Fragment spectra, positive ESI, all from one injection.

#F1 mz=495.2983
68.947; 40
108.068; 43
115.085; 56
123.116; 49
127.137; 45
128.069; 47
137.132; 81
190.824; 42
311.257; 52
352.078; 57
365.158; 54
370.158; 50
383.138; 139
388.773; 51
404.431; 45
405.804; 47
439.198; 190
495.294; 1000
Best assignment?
Fragments with one fitting formula: 137.132 C10H17+, 123.116 C9H15+. RT = 11.3 min

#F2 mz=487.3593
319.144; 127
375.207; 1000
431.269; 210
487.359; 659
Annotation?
The ion is C25H52NaO7+. This ion alone may not settle the call. Some main peaks are unassigned, so the spectrum may be mixed. RT = 11.4 min

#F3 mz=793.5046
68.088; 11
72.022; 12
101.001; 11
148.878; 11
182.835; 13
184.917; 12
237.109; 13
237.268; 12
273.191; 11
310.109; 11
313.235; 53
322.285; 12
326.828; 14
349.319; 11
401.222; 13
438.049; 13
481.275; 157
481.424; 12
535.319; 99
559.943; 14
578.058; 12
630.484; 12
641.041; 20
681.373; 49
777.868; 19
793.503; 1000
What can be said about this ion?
Tentative composition C42H74NaO12+. This ion alone may not settle the call. Confidence 0.73. RT = 11.4 min.
Peak assignments: 793.503 = precursor | 481.424 = C30H57O4+ | 481.275 = C24H42NaO8+ | 313.235 = C18H33O4+ | 237.109 = C11H18NaO4+

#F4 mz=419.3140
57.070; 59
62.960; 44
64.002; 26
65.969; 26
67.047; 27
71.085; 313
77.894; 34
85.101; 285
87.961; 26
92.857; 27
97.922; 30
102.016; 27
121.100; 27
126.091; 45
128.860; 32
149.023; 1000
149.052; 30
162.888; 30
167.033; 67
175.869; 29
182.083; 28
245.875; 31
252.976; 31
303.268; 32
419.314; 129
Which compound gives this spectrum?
Ranked ion formulas (unconfirmed): C26H43O4+ (score 0.88, explains 48%). The first would be C26H42O4 as [M+H]+. Under C26H43O4+: peaks explained: 167.033 C8H7O4+, 149.023 C8H5O3+, 85.101 C6H13+, 71.085 C5H11+, 57.070 C4H9+. RT = 11.6 min

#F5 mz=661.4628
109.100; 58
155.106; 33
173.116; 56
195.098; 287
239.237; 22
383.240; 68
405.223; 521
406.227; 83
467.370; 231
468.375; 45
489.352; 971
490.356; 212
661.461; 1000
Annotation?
Tentative composition C37H66NaO8+. RT = 11.7 min.
Peak assignments: 661.461 = precursor | 489.352 = C28H50NaO5+ (loss of C9H16O3) | 405.223 = C21H34NaO6+ | 195.098 = C9H16NaO3+ | 173.116 = C9H17O3+ | 109.100 = C8H13+

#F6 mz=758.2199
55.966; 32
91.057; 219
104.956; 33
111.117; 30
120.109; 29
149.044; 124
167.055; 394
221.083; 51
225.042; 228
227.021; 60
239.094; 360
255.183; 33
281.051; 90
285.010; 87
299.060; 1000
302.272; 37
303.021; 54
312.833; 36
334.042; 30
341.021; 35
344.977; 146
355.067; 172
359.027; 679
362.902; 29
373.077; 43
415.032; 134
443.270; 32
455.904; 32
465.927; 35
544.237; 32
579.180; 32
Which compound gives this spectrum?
Likely siloxane background ion. Confidence 0.95. RT = 11.9 min

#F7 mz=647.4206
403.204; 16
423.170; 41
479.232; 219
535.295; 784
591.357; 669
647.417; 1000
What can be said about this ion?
Ranked ion formulas (unconfirmed): C31H59N4O10+ (score 0.12, explains 88%). Precursor loses C4H8 to 591.357. RT = 11.9 min

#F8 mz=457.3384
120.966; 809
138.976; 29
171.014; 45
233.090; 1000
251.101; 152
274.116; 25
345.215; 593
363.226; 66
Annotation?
[M+Na]+ of C24H51O4P, probably Tris(2-ethylhexyl)phosphate, CCCCC(CC)COP(=O)(OCC(CC)CCCC)OCC(CC)CCCC. Class: Organic phosphoric acids and derivatives. Confidence 0.85. RT = 12.0 min.
Peak assignments: 345.215 = C16H35NaO4P+ (loss of C8H16) | 233.090 = C8H19NaO4P+
Ranked candidates for C24H51O4P [M+Na]+: Tris(2-ethylhexyl)phosphate, CCCCC(CC)COP(=O)(OCC(CC)CCCC)OCC(CC)CCCC: 0.85 | trioctyl phosphate, CCCCCCCCOP(=O)(OCCCCCCCC)OCCCCCCCC: 0.05 | not listed: 0.10

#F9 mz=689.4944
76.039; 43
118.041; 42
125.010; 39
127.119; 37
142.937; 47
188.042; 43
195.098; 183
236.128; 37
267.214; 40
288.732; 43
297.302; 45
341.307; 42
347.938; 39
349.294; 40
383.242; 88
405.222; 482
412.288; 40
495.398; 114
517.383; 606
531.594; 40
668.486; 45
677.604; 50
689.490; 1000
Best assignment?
Tentative composition C39H70NaO8+. RT = 12.3 min.
Peak assignments: 689.490 = precursor | 517.383 = C30H54NaO5+ (loss of C9H16O3) | 405.222 = C21H34NaO6+ | 383.242 = C21H35O6+ | 349.294 = C19H41O5+ | 195.098 = C9H16NaO3+

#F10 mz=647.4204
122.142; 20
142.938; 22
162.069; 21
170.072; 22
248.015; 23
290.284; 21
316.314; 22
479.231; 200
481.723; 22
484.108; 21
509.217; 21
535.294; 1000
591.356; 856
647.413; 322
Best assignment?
Ranked ion formulas (unconfirmed): C30H63O14+ (score 0.13, explains 56%). Precursor loses C4H8 to 591.356. RT = 12.5 min

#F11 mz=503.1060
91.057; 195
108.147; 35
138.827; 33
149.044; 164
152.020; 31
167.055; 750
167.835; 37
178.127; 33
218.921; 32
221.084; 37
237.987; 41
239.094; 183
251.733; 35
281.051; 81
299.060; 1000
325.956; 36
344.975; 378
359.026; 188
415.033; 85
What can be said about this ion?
Likely siloxane background ion. Confidence 0.95. RT = 12.7 min

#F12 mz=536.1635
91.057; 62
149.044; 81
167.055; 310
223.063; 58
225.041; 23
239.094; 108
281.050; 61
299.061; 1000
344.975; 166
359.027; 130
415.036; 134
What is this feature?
Likely siloxane background ion. Confidence 0.95. RT = 12.7 min

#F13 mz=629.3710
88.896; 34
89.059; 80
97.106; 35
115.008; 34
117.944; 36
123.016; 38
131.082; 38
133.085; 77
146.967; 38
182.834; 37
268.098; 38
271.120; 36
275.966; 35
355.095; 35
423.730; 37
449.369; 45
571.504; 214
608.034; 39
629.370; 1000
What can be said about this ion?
Tentative composition C38H55NaO4P+. This ion alone may not settle the call. RT = 12.8 min

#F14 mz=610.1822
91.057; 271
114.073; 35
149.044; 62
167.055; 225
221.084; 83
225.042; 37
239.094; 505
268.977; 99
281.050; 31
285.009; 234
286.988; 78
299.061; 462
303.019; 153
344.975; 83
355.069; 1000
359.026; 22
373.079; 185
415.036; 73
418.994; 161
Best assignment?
Likely siloxane background ion. Confidence 0.95. RT = 13.7 min

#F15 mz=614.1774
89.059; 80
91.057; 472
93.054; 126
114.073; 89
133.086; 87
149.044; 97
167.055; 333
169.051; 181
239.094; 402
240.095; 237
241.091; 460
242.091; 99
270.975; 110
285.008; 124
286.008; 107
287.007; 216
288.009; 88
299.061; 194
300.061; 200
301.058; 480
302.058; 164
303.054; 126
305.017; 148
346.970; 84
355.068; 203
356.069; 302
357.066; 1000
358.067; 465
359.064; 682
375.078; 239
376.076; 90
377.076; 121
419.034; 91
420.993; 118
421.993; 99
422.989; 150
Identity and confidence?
Fragments with one fitting formula: 149.044 C5H9O5+, 133.086 C6H13O3+, 89.059 C4H9O2+. RT = 13.7 min

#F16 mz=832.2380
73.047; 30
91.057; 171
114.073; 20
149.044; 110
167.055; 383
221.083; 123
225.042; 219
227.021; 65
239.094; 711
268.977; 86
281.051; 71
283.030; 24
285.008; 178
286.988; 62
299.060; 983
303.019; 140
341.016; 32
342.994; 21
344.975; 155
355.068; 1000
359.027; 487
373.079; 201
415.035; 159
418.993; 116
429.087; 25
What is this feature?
Likely siloxane background ion. Confidence 0.95. RT = 13.8 min

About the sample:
Source given for the study: environmental samples
Mass spectrometer: LTQ Orbitrap Elite
Material: sea spray aerosol on filter
Dataset: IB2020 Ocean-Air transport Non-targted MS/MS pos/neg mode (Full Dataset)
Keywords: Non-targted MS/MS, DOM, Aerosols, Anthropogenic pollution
